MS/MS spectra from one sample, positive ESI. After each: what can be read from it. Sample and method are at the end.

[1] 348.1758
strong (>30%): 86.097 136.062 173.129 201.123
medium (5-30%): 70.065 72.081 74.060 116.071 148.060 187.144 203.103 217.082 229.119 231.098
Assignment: C14H26N3O7+; most likely C14H25N3O7 as [M+H]+. No structure assigned. Likely class: Polypeptides. Estimated probability 0.97. RT 1.0 min.
Assigned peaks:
- 70.065 C4H8N+
- 72.081 C4H10N+
- 74.060 C3H8NO+
- 86.097 C5H12N+
- 116.071 C5H10NO2+
- 148.060 C5H10NO4+
- 173.129 C8H17N2O2+ (loss of C6H9NO5)
- 187.144 C9H19N2O2+ (loss of C5H7NO5)
- 201.123 C9H17N2O3+ (loss of C5H9NO4)
- 203.103 C8H15N2O4+ (loss of C6H11NO3)
- 217.082 C8H13N2O5+ (loss of C6H13NO2)
- 229.119 C10H17N2O4+ (loss of C4H9NO3)
- 231.098 C9H15N2O5+ (loss of C5H11NO2)
Possible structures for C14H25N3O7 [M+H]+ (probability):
- Leu-Ser-Glu, CC(C)CC(N)C(=O)NC(CO)C(=O)NC(CCC(=O)O)C(=O)O 0.14
- other 0.86

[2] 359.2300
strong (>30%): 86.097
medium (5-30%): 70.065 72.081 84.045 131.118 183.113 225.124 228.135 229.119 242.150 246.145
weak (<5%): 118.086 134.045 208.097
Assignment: [M+H]+ of C16H30N4O5; a weak lead is Leu-Gln-Val, CC(C)CC(N)C(=O)NC(CCC(N)=O)C(=O)NC(C(=O)O)C(C)C or something close to it. Estimated probability 0.52. RT 2.1 min.
Assigned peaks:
- 70.065 C4H8N+
- 72.081 C4H10N+
- 84.045 C4H6NO+
- 86.097 C5H12N+
- 118.086 C5H12NO2+
- 131.118 C6H15N2O+
- 134.045 C4H8NO4+
- 183.113 C9H15N2O2+ (loss of C7H16N2O3)
- 225.124 C11H17N2O3+ (loss of C5H14N2O2)
- 228.135 C10H18N3O3+ (loss of C6H13NO2)
- 229.119 C10H17N2O4+ (loss of C6H14N2O)
- 242.150 C11H20N3O3+ (loss of C5H11NO2)
- 246.145 C10H20N3O4+ (loss of C6H11NO)
Possible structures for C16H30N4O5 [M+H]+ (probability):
- Leu-Gln-Val, CC(C)CC(N)C(=O)NC(CCC(N)=O)C(=O)NC(C(=O)O)C(C)C 0.07
- Val-Gln-Ile, CCC(C)C(NC(=O)C(CCC(N)=O)NC(=O)C(N)C(C)C)C(=O)O 0.05
- Val-Gln-Leu, CC(C)CC(NC(=O)C(CCC(N)=O)NC(=O)C(N)C(C)C)C(=O)O 0.04
- other 0.84

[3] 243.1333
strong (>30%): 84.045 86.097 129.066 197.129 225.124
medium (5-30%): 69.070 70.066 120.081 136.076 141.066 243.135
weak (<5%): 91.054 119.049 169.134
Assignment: C11H19N2O4+; most likely C11H18N2O4 as [M+H]+. No structure assigned. Estimated probability 0.83. RT 2.7 min.
Assigned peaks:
- 69.070 C5H9+ (loss of C6H10N2O4)
- 70.066 C4H8N+ (loss of C7H11NO4)
- 84.045 C4H6NO+ (loss of C7H13NO3)
- 86.097 C5H12N+ (loss of C6H7NO4)
- 119.049 C8H7O+ (loss of C3H12N2O3)
- 120.081 C8H10N+ (loss of C3H9NO4)
- 129.066 C5H9N2O2+ (loss of C6H10O2)
- 136.076 C8H10NO+ (loss of C3H9NO3)
- 141.066 C6H9N2O2+ (loss of C5H10O2)
- 169.134 C9H17N2O+ (loss of C2H2O3)
- 197.129 C10H17N2O2+ (loss of CH2O2)
- 225.124 C11H17N2O3+ (loss of H2O)
- 243.135 precursor
Possible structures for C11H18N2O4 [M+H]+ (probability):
- 3-(5-butan-2-yl-3,6-dioxopiperazin-2-yl)propanoic acid, CCC(C)C1NC(=O)C(CCC(=O)O)NC1=O 0.07
- PyroglutamylIsoleucine, CCC(C)C(NC(=O)C1CCC(=O)N1)C(=O)O 0.06
- Pyroglutamylleucine, CC(C)CC(NC(=O)C1CCC(=O)N1)C(=O)O 0.05
- other 0.82

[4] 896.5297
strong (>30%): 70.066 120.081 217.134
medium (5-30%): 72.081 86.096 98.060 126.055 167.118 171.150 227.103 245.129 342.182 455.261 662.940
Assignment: C45H70N9O10+; most likely C45H69N9O10 as [M+H]+. No structure assigned. Estimated probability 0.73. RT 5.9 min.
Assigned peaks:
- 70.066 C4H8N+
- 72.081 C4H10N+
- 86.096 C5H12N+
- 98.060 C5H8NO+
- 120.081 C8H10N+
- 126.055 C6H8NO2+
- 167.118 C9H15N2O+
- 171.150 C9H19N2O+
- 217.134 C13H17N2O+
- 227.103 C10H15N2O4+
- 245.129 C14H17N2O2+
- 342.182 C19H24N3O3+

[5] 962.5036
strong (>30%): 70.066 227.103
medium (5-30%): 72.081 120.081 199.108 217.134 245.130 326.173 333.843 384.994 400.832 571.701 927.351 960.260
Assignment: C48H68N9O12+; most likely C48H67N9O12 as [M+H]+. No structure assigned. Estimated probability 0.89. RT 6.3 min.
Assigned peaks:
- 70.066 C4H8N+
- 72.081 C4H10N+
- 120.081 C8H10N+
- 199.108 C9H15N2O3+
- 217.134 C13H17N2O+
- 227.103 C10H15N2O4+
- 326.173 C16H20N7O+
Possible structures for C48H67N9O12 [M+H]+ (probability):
- CC(NC(=O)C(N)C(C)C)C(=O)N1CCCC1C(=O)NC(Cc1ccccc1)C(=O)N1CCCC1C(=O)NC(CCC(=O)O)C(=O)NC(C(=O)NC(Cc1ccccc1)C(=O)NCC(=O)O)C(C)C (in silico) 0.10
- other 0.90

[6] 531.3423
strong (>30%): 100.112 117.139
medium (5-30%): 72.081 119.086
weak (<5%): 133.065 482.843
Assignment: Low-mass fragments fit 119.086 C9H11+, 117.139 C6H17N2+, 100.112 C6H14N+, 72.081 C4H10N+. Tentative formulas, best first: C30H47N2O6+ 0.17. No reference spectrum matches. RT 10.3 min.

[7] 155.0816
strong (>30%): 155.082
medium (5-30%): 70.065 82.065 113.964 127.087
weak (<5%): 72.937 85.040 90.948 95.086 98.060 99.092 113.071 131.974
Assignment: Likely Cyclo-prolylglycine, O=C1NCC(=O)N2CCCC12 or a close isomer (C7H10N2O2, [M+H]+). Likely class: Carboxylic acids and derivatives. Estimated probability 0.82. RT 7.8 min.
Assigned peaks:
- 70.065 C4H8N+ (loss of C3H3NO2)
- 82.065 C5H8N+ (loss of C2H3NO2)
- 98.060 C5H8NO+ (loss of C2H3NO)
- 99.092 C5H11N2+ (loss of C2O2)
- 127.087 C6H11N2O+ (loss of CO)
- 155.082 precursor
Possible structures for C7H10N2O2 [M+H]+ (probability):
- Cyclo-prolylglycine, O=C1NCC(=O)N2CCCC12 0.45
- other 0.55

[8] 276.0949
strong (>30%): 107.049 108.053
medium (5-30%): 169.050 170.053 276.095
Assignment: [M+H]+ of C15H14O5, probably phloretin, O=C(CCc1ccc(O)cc1)c1c(O)cc(O)cc1O. Likely class: Linear 1,3-diarylpropanoids. What was isolated is the M+1 isotope of that ion. Estimated probability 0.87. RT 7.8 min.

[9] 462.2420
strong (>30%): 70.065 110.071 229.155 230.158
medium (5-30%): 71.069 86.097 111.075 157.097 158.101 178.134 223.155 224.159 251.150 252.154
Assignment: Low-mass fragments fit 157.097 C7H13N2O2+, 110.071 C5H8N3+, 86.097 C5H12N+, 70.065 C4H8N+. Possible markers: 110.071 (histidine immonium), 70.065 (proline immonium). Formula: undetermined. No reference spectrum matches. RT 3.9 min.

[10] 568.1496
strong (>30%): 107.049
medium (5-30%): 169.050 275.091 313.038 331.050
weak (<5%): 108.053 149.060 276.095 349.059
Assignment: Low-mass fragments fit 169.050 C8H9O4+, 107.049 C7H7O+. Formula: undetermined. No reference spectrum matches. RT 7.8 min.

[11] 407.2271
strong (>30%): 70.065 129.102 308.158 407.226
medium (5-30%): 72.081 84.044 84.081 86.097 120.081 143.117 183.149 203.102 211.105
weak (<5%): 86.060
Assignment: C18H32N4NaO5+; most likely C18H32N4O5 as [M+Na]+. No structure assigned. Estimated probability 0.82. RT 3.2 min.
Assigned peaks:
- 70.065 C4H8N+
- 72.081 C4H10N+
- 84.044 C4H6NO+
- 84.081 C5H10N+
- 86.060 C4H8NO+
- 86.097 C5H12N+
- 120.081 C8H10N+
- 129.102 C6H13N2O+
- 143.117 C7H15N2O+
- 183.149 C10H19N2O+
- 203.102 C8H15N2O4+
- 211.105 C8H16N2NaO3+ (loss of C10H16N2O2)
- 308.158 C13H23N3NaO4+ (loss of C5H9NO)
- 407.226 precursor

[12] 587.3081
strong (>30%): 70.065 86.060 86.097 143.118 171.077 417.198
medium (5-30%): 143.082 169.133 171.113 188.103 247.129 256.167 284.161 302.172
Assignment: Low-mass fragments fit 171.113 C8H15N2O2+, 171.077 C7H11N2O3+, 169.133 C9H17N2O+, 143.118 C7H15N2O+, 143.082 C6H11N2O2+, 86.097 C5H12N+, 86.060 C4H8NO+, 70.065 C4H8N+. Possible markers: 86.097 (leucine or isoleucine immonium), 70.065 (proline immonium). Tentative formulas, best first: C30H43N4O8+ 0.35. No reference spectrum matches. RT 4.2 min.

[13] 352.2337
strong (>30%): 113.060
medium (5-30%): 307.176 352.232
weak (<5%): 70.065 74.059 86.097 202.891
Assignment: C16H34NO7+; most likely C16H30O7 as [M+NH4]+. No structure assigned. Estimated probability 0.88. RT 5.7 min.
Assigned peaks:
- 113.060 C6H9O2+
- 307.176 C14H27O7+ (loss of C2H7N)
- 352.232 precursor
Possible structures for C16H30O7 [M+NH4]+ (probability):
- C=C(C)C(=O)OCCOCCOCCOCCOCCOCC 0.50
- other 0.50

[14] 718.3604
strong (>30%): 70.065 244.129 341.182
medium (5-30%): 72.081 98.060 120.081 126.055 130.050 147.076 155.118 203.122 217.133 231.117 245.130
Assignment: [M+H]+ of C34H51N7O8S; a weak lead is CSCCC(NC(=O)C(N)C(C)C)C(=O)NC(Cc1ccccc1)C(=O)N1CCCC1C(=O)N1CCCC1C(=O)NC(CCC(N)=O)C(=O)O or something close to it. Likely class: Polypeptides. Estimated probability 0.58. RT 5.1 min.
Assigned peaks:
- 70.065 C4H8N+
- 72.081 C4H10N+
- 98.060 C5H8NO+
- 120.081 C8H10N+
- 126.055 C6H8NO2+
- 130.050 C5H8NO3+
- 147.076 C5H11N2O3+
- 155.118 C8H15N2O+
- 203.122 C9H19N2OS+
- 217.133 C13H17N2O+
- 244.129 C10H18N3O4+
- 245.130 C14H17N2O2+
- 341.182 C15H25N4O5+
Possible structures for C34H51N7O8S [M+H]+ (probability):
- CSCCC(NC(=O)C(N)C(C)C)C(=O)NC(Cc1ccccc1)C(=O)N1CCCC1C(=O)N1CCCC1C(=O)NC(CCC(N)=O)C(=O)O 0.58
- other 0.42

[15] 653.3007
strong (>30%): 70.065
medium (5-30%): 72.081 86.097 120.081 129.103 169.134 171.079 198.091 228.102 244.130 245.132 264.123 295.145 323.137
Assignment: C30H45N4O12+; most likely C30H44N4O12 as [M+H]+. No structure assigned. A better scan would help confirm this. Estimated probability 0.77. RT 4.4 min.
Assigned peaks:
- 70.065 C4H8N+
- 72.081 C4H10N+
- 86.097 C5H12N+
- 120.081 C8H10N+
- 129.103 C6H13N2O+
- 169.134 C9H17N2O+
- 198.091 C13H12NO+
- 228.102 C14H14NO2+
- 264.123 C14H18NO4+

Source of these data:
Organism or sample type: Bacteroides thetaiotaomicron
Mass spectrometer: Q Exactive
Study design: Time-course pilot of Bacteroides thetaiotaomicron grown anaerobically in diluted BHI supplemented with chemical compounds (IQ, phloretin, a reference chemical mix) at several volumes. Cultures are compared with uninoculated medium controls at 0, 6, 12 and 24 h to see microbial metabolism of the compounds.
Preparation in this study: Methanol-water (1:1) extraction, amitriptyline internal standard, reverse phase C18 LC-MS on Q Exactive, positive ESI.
Treatment: phloretin
Medium: diluted BHI
Method: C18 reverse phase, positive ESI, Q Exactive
Time: 12 h
Extract: methanol-water (1:1)
Dose: 10 uL
Setting: anaerobic
Material: culture supernatant
Strain: VPI-5482
Dataset: Bacteroides thetaiotaomicron
